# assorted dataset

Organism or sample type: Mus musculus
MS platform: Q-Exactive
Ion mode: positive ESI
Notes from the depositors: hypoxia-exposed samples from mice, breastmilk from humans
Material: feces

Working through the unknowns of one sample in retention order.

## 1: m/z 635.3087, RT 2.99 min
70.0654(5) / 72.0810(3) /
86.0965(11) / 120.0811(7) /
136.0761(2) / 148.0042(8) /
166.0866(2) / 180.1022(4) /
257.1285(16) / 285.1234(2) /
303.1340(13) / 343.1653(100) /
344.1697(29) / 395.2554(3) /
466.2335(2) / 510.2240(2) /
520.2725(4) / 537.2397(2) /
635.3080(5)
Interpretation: Fragments with one fitting formula: 120.0811 C8H10N+, 86.0965 C5H12N+. No confident formula. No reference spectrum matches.

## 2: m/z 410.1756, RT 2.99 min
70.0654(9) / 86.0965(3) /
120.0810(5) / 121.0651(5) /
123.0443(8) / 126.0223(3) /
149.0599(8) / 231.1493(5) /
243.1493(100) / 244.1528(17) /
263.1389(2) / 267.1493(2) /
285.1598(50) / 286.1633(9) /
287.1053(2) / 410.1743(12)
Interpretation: Ion formula probably C19H28N3O5S+. Confidence 0.58.
Peak formulas, by exact mass: 70.0654 C4H8N+; 120.0810 C8H10N+; 121.0651 C8H9O+; 123.0443 C7H7O2+; 149.0599 C9H9O2+; 231.1493 C14H19N2O+; 243.1493 C15H19N2O+; 285.1598 C17H21N2O2+; 410.1743 C19H28N3O5S+ precursor

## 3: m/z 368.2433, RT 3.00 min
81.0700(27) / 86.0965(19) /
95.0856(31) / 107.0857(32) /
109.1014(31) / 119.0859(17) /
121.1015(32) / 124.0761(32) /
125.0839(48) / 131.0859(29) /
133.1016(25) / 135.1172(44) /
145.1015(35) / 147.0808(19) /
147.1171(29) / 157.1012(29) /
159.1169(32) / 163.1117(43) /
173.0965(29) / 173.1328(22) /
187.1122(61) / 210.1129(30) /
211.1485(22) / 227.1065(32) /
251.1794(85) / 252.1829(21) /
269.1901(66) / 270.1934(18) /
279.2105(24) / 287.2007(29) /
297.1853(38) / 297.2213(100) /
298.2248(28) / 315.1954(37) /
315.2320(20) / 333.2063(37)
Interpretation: Ion formula probably C20H34NO5+. Confidence 0.79.
Peak formulas, by exact mass: 81.0700 C6H9+; 95.0856 C7H11+; 107.0857 C8H11+; 109.1014 C8H13+; 119.0859 C9H11+; 121.1015 C9H13+; 131.0859 C10H11+; 133.1016 C10H13+; 135.1172 C10H15+; 145.1015 C11H13+; 147.0808 C10H11O+; 147.1171 C11H15+; 157.1012 C12H13+; 159.1169 C12H15+; 163.1117 C11H15O+; 173.0965 C12H13O+; 173.1328 C13H17+; 187.1122 C13H15O+; 210.1129 C11H16NO3+; 251.1794 C19H23+; 269.1901 C19H25O+ (CH9NO4 lost); 287.2007 C19H27O2+ (CH7NO3 lost); 297.1853 C20H25O2+ (H9NO3 lost); 315.1954 C20H27O3+ (2 H2O + NH3 lost); 333.2063 C20H29O4+ (H2O + NH3 lost)

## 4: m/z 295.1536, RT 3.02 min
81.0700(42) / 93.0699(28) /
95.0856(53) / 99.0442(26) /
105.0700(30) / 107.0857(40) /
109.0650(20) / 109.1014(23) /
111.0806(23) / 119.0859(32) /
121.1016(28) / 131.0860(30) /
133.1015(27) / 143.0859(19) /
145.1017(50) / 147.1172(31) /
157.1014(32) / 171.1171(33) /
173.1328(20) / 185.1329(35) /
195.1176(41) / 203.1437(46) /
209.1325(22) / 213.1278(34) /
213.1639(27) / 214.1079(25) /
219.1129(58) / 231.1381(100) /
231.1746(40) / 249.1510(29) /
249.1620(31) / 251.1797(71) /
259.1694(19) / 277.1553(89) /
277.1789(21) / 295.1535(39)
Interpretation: Losses from the precursor: CH2O2 + H2O to 231.1381, C6H10O5 to 133.1015. Fragments with one fitting formula: 173.1328 C13H17+, 171.1171 C13H15+, 157.1014 C12H13+, 147.1172 C11H15+, 145.1017 C11H13+, 143.0859 C11H11+, 133.1015 C10H13+, 131.0860 C10H11+, 121.1016 C9H13+, 119.0859 C9H11+, 111.0806 C7H11O+, 109.1014 C8H13+, 109.0650 C7H9O+, 107.0857 C8H11+, 105.0700 C8H9+, 99.0442 C5H7O2+, 95.0856 C7H11+, 93.0699 C7H9+, 81.0700 C6H9+. No confident formula. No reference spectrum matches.

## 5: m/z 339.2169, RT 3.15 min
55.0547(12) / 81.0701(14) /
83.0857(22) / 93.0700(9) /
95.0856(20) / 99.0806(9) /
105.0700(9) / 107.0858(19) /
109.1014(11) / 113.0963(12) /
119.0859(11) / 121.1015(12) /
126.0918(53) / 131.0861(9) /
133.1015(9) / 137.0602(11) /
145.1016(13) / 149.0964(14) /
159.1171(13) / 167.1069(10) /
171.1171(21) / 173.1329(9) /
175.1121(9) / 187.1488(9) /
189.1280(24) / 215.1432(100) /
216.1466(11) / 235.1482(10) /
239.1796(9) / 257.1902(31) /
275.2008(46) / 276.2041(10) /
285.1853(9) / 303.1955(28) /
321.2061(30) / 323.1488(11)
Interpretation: Losses from the precursor: H2O to 321.2061, 2 H2O to 303.1955, CH2O2 + H2O to 275.2008. Fragments with one fitting formula: 173.1329 C13H17+, 159.1171 C12H15+, 149.0964 C10H13O+, 145.1016 C11H13+, 137.0602 C8H9O2+, 133.1015 C10H13+, 131.0861 C10H11+, 126.0918 C7H12NO+, 121.1015 C9H13+, 119.0859 C9H11+, 113.0963 C7H13O+, 109.1014 C8H13+, 107.0858 C8H11+, 105.0700 C8H9+, 99.0806 C6H11O+, 95.0856 C7H11+, 93.0700 C7H9+, 83.0857 C6H11+, 81.0701 C6H9+, 55.0547 C4H7+. No confident formula. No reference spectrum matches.

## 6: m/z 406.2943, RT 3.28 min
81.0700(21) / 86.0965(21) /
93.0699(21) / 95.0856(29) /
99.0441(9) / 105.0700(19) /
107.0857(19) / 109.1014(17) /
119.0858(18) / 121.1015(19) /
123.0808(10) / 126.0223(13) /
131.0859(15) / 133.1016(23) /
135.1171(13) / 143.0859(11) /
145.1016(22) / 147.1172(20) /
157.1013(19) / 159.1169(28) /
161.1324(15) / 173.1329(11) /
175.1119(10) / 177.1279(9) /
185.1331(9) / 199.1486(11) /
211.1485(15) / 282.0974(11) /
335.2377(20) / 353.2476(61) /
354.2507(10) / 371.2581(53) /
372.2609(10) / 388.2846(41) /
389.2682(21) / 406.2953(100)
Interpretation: The ion is C24H40NO4+. Class: Steroids and steroid derivatives. A better scan would help confirm this. Confidence 0.97.
Peak formulas, by exact mass: 81.0700 C6H9+; 93.0699 C7H9+; 95.0856 C7H11+; 99.0441 C5H7O2+; 105.0700 C8H9+; 107.0857 C8H11+; 109.1014 C8H13+; 119.0858 C9H11+; 121.1015 C9H13+; 123.0808 C8H11O+; 131.0859 C10H11+; 133.1016 C10H13+; 135.1171 C10H15+; 143.0859 C11H11+; 145.1016 C11H13+; 147.1172 C11H15+; 157.1013 C12H13+; 159.1169 C12H15+; 161.1324 C12H17+; 173.1329 C13H17+; 175.1119 C12H15O+; 177.1279 C12H17O+; 185.1331 C14H17+; 199.1486 C15H19+; 211.1485 C16H19+; 335.2377 C24H31O+ (H9NO3 lost); 353.2476 C24H33O2+ (2 H2O + NH3 lost); 371.2581 C24H35O3+ (H2O + NH3 lost); 388.2846 C24H38NO3+ (H2O lost); 389.2682 C24H37O4+ (NH3 lost); 406.2953 C24H40NO4+ precursor

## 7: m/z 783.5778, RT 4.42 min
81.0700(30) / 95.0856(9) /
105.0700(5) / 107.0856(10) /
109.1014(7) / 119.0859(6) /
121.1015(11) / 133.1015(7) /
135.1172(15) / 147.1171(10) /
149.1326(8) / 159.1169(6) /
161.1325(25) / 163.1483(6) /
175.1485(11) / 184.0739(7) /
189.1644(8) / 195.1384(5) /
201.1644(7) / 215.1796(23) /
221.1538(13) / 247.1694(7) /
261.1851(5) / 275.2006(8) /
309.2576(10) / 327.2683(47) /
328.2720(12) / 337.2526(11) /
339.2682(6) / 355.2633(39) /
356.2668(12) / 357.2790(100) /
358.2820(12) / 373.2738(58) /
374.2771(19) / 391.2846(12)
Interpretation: Fragments with one fitting formula: 163.1483 C12H19+, 161.1325 C12H17+, 159.1169 C12H15+, 149.1326 C11H17+, 147.1171 C11H15+, 135.1172 C10H15+, 133.1015 C10H13+, 121.1015 C9H13+, 119.0859 C9H11+, 109.1014 C8H13+, 107.0856 C8H11+, 95.0856 C7H11+, 81.0700 C6H9+. No confident formula. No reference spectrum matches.

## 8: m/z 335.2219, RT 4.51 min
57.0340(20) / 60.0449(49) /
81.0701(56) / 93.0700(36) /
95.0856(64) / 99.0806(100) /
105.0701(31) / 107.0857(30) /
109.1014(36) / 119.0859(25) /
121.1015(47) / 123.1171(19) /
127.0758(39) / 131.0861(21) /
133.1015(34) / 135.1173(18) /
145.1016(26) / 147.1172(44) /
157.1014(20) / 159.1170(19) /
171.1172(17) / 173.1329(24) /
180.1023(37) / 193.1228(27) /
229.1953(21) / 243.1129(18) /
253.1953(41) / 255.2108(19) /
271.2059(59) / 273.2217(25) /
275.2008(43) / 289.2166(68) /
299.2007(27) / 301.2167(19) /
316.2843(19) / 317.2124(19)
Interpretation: Ion C20H31O4+, likely [M+H]+ of C20H30O4; structure open. Confidence 0.88.
Peak formulas, by exact mass: 57.0340 C3H5O+; 81.0701 C6H9+; 93.0700 C7H9+; 95.0856 C7H11+; 99.0806 C6H11O+; 105.0701 C8H9+; 107.0857 C8H11+; 109.1014 C8H13+; 119.0859 C9H11+; 121.1015 C9H13+; 123.1171 C9H15+; 127.0758 C7H11O2+; 131.0861 C10H11+; 133.1015 C10H13+; 135.1173 C10H15+; 145.1016 C11H13+; 147.1172 C11H15+; 157.1014 C12H13+; 159.1170 C12H15+; 171.1172 C13H15+; 173.1329 C13H17+; 193.1228 C12H17O2+; 229.1953 C17H25+; 253.1953 C19H25+ (CH6O4 lost); 255.2108 C19H27+ (CH4O4 lost); 271.2059 C19H27O+ (CH2O2 + H2O lost); 273.2217 C19H29O+ (CH2O3 lost); 275.2008 C18H27O2+ (C2H4O2 lost); 289.2166 C19H29O2+ (CH2O2 lost); 299.2007 C20H27O2+ (2 H2O lost); 317.2124 C20H29O3+ (H2O lost)
Possible structures for C20H30O4 [M+H]+ (probability): Agathic acid, C=C1CCC2C(C)(C(=O)O)CCCC2(C)C1CCC(C)=CC(=O)O: 8%; C=CC1(C)CC(O)C2(CCC3C(C)(C(=O)O)CCCC3(C)C2=O)C1: 8%; CC1(C(=O)O)CCCC2(C)C3CCC4CC3(CCC12)CC4C(=O)O: 7%; not listed: 77%
